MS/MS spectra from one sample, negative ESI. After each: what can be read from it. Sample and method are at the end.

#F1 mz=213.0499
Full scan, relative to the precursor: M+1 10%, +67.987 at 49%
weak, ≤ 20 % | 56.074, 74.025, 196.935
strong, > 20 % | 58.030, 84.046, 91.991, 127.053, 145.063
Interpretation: Tentative composition C6H10N2NaO5-. This ion alone may not settle the call. Eluted at 708 s. CE 53.

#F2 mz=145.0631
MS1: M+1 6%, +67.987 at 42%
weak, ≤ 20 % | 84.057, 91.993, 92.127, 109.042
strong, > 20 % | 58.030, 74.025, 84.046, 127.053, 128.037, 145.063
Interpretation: C5H9N2O3-; most likely C5H10N2O3 as [M-H]-. No structure assigned. Eluted at 707 s. CE 53.

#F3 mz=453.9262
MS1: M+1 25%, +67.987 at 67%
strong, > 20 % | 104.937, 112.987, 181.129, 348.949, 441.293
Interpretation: Reads as inorganic or metal-containing ion. Eluted at 704 s. CE 53.

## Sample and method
Organism or sample type: Mus musculus
Mass spectrometer: Thermo Q Exactive Orbitrap
Sample metadata: treatment: vehicle (saline); time: 4 h after injection; material: duodenum intestinal content; chromatography: HILIC; Merck SeQuant ZIC-HILIC (150 x 2.1 mm, 5 µm); treatment group: Vehicle
Dataset: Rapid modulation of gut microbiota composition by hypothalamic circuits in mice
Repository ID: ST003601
